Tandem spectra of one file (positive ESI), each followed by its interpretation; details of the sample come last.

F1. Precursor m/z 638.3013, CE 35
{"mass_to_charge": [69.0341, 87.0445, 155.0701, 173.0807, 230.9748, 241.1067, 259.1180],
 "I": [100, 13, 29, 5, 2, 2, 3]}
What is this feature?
[M+NH4]+ of C28H44O15, probably CC(O)CC(=O)OC(C)CC(=O)OC(C)CC(=O)OC(C)CC(=O)OC(C)CC(=O)OC(C)CC(=O)OC(C)CC(=O)O. Likely class: Carboxylic acids and derivatives. Confidence 0.78.
Peak assignments: 69.0341 C4H5O+ | 87.0445 C4H7O2+ | 155.0701 C8H11O3+ | 173.0807 C8H13O4+
Possible structures for C28H44O15 [M+NH4]+ (probability): 78% CC(O)CC(=O)OC(C)CC(=O)OC(C)CC(=O)OC(C)CC(=O)OC(C)CC(=O)OC(C)CC(=O)OC(C)CC(=O)O | 22% something else

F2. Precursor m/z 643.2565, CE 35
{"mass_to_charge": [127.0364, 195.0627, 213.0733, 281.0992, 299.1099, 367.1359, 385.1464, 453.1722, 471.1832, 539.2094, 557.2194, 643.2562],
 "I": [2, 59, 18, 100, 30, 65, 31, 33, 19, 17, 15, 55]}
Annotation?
[M+Na]+ of C28H44O15, probably CC(O)CC(=O)OC(C)CC(=O)OC(C)CC(=O)OC(C)CC(=O)OC(C)CC(=O)OC(C)CC(=O)OC(C)CC(=O)O. Likely class: Carboxylic acids and derivatives. Confidence 0.80.
Peak assignments: 195.0627 C8H12NaO4+ | 213.0733 C8H14NaO5+ | 281.0992 C12H18NaO6+ | 299.1099 C12H20NaO7+ | 367.1359 C16H24NaO8+ | 385.1464 C16H26NaO9+ | 471.1832 C20H32NaO11+ | 539.2094 C24H36NaO12+ | 643.2562 C28H44NaO15+ precursor
Possible structures for C28H44O15 [M+Na]+ (probability): 80% CC(O)CC(=O)OC(C)CC(=O)OC(C)CC(=O)OC(C)CC(=O)OC(C)CC(=O)OC(C)CC(=O)OC(C)CC(=O)O | 20% something else

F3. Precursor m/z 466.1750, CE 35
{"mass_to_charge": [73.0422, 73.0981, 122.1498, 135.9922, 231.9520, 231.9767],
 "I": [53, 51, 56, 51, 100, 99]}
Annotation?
Tentative composition C19H34NO8P2+. This ion alone may not settle the call.

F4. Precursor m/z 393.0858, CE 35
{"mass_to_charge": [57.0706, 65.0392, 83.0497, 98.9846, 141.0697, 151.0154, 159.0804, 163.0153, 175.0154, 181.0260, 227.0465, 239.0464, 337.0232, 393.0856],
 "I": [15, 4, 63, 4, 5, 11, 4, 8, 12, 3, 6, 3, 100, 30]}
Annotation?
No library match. Tentative formulas, best first: C15H23O8P2+ (score 0.20, explains 84%). Losses from the precursor: C4H8 to 337.0232. Fragments with one fitting formula: 83.0497 C5H7O+.

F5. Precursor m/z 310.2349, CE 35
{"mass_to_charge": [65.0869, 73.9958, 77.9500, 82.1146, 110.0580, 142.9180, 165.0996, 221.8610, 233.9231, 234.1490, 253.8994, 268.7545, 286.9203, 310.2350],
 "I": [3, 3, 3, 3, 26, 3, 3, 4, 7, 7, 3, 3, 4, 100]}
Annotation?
The ion is C16H33NNaO3+. This ion alone may not settle the call.

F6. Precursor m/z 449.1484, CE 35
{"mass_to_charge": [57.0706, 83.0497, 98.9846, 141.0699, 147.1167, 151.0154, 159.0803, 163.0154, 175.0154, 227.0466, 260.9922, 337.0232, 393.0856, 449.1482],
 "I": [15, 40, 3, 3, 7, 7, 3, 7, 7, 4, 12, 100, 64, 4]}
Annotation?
[M+H]+ of C19H30O8P2; best candidate, uncertain: CC(C)(C)c1ccc(OP2(=O)OCC3(COP(=O)(O)OC3)CO2)c(C(C)(C)C)c1. Confidence 0.50.
Peak assignments: 57.0706 C4H9+ | 83.0497 C5H7O+ | 147.1167 C11H15+ | 151.0154 C4H8O4P+ | 163.0154 C5H8O4P+ | 175.0154 C6H8O4P+ | 260.9922 C5H11O8P2+ | 337.0232 C11H15O8P2+ | 393.0856 C15H23O8P2+ loss of C4H8 | 449.1482 C19H31O8P2+ precursor
Possible structures for C19H30O8P2 [M+H]+ (probability): 50% CC(C)(C)c1ccc(OP2(=O)OCC3(COP(=O)(O)OC3)CO2)c(C(C)(C)C)c1 | 50% something else

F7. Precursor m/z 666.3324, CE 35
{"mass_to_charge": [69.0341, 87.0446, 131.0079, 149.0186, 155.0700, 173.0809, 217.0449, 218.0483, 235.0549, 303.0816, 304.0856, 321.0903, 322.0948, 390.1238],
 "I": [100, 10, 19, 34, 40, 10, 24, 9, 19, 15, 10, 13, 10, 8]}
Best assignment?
Tentative composition C30H52NO15+. This spectrum alone may not be enough to confirm it. Confidence 0.75.
Peak assignments: 69.0341 C4H5O+ | 87.0446 C4H7O2+ | 155.0700 C8H11O3+ | 173.0809 C8H13O4+ | 390.1238 C12H24NO13+
Possible structures for C30H48O15 [M+NH4]+ (probability): 13% O=C1CCCCC(=O)OCCOCCOC(=O)CCCCC(=O)OCCOCCOC(=O)CCCCC(=O)OCCOCCO1 (in silico) | 87% something else

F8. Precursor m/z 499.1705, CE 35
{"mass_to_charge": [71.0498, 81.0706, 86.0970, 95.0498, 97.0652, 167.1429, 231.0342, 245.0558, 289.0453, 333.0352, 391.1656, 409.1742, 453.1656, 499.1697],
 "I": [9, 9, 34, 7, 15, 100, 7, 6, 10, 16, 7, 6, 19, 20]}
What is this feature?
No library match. Tentative formulas, best first: C25H27N2O9+ (score 0.87, explains 76%). If right, neutral C25H26N2O9, [M+H]+. Assuming C25H27N2O9+: fragment formulas: 453.1656 C24H25N2O7+, 391.1656 C23H23N2O4+, 333.0352 C14H9N2O8+, 289.0453 C13H9N2O6+, 245.0558 C12H9N2O4+, 167.1429 C11H19O+, 97.0652 C6H9O+, 95.0498 C6H7O+, 86.0970 C5H12N+, 81.0706 C6H9+, 71.0498 C4H7O+. Losses from the precursor: CH2O2 to 453.1656.
